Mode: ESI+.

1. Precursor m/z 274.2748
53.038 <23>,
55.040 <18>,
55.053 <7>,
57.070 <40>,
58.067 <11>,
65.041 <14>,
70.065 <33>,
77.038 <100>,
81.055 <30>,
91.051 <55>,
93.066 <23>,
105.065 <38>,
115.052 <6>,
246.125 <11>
Composition C16H36NO2+; not identified further. A better scan would help confirm this. Much of the strong signal is not assigned to this ion. Eluted at 114 s.

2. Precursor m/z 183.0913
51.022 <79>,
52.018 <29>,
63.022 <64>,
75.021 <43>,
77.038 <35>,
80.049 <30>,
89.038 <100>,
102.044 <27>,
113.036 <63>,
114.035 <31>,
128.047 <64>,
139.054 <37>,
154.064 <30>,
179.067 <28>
Ion C12H11N2+, likely [M+H]+ of C12H10N2; structure open. A better scan would help confirm this. Eluted at 103 s.
Chance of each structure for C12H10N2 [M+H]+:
  7% 5,10-dihydrophenazine, c1ccc2c(c1)Nc1ccccc1N2
  5% 9H-carbazol-3-amine, Nc1ccc2[nH]c3ccccc3c2c1
  88% not listed
Annotated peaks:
  154.064 C11H8N+ loss of CH3N
  139.054 C11H7+ loss of CH4N2
  89.038 C7H5+ loss of C5H6N2
  80.049 C5H6N+
  77.038 C6H5+
  63.022 C5H3+
  52.018 C3H2N+
  51.022 C4H3+

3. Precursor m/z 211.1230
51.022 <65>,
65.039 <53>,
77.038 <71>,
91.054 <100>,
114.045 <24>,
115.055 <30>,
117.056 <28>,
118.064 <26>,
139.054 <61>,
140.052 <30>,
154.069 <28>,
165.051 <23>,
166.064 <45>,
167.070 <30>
Ion C14H15N2+, likely [M+H]+ of C14H14N2; structure open. Eluted at 107 s.
Chance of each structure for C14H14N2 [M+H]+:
  7% N,N-diphenylaziridin-1-amine, c1ccc(N(c2ccccc2)N2CC2)cc1
  5% 2-ethenyl-1,1-diphenylhydrazine, C=CNN(c1ccccc1)c1ccccc1
  88% not listed
Annotated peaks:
  166.064 C12H8N+ loss of C2H7N
  139.054 C11H7+ loss of C3H8N2
  118.064 C8H8N+ loss of C6H7N
  115.055 C9H7+ loss of C5H8N2
  91.054 C7H7+
  77.038 C6H5+
  65.039 C5H5+
  51.022 C4H3+

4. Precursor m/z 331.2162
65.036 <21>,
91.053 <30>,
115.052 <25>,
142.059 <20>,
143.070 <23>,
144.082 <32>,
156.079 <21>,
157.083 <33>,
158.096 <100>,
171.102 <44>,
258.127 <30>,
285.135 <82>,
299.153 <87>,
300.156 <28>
Tentatively CN1C(=CC2=[N+](C)c3ccccc3C2(C)C)C(C)(C)c2ccccc21 (C23H27N2, [M]+). Much of the strong signal is not assigned to this ion. Eluted at 104 s.

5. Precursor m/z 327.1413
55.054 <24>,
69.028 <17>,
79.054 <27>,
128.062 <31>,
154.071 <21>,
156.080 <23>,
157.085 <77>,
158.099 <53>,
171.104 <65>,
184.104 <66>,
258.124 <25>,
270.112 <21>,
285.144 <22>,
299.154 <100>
Low-mass fragments fit 79.054 C6H7+, 55.054 C4H7+. Eluted at 102 s.

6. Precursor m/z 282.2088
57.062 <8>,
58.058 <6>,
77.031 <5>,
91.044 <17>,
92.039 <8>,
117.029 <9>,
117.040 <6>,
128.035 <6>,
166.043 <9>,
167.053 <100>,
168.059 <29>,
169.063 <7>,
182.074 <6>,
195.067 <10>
Likely siloxane background ion. A better scan would help confirm this. Eluted at 114 s.

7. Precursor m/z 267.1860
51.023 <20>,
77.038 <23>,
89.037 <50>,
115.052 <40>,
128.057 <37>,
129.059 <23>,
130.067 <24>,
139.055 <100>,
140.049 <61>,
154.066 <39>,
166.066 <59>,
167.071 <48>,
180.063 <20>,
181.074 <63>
Likely calcium adduct ion: CaC14H29NO+. Eluted at 103 s.

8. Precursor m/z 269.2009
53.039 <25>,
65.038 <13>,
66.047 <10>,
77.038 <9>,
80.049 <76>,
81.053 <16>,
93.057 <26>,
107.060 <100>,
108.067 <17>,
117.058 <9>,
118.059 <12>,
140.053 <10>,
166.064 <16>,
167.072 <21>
Likely 6PPD, CC(C)CC(C)Nc1ccc(Nc2ccccc2)cc1 (C18H24N2, [M+H]+). Class: Organonitrogen compounds. Eluted at 106 s.
Chance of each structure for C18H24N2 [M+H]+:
  86% 6PPD, CC(C)CC(C)Nc1ccc(Nc2ccccc2)cc1
  4% 4-N-hexan-2-yl-1-N-phenylbenzene-1,4-diamine, CCCCC(C)Nc1ccc(Nc2ccccc2)cc1
  10% not listed
Annotated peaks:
  107.060 C6H7N2+
  80.049 C5H6N+
  77.038 C6H5+ phenyl
  65.038 C5H5+
  53.039 C4H5+

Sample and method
Organism: Antarctic bacteria
Mass spectrometer: Agilent QTOF
Preparation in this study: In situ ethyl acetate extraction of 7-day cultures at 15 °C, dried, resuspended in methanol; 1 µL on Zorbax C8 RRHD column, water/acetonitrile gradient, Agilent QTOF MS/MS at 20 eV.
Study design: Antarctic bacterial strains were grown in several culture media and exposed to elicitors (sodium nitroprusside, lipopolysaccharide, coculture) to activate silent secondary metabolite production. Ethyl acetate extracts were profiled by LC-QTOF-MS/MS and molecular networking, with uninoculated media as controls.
Sample metadata: medium: ISP4
Project: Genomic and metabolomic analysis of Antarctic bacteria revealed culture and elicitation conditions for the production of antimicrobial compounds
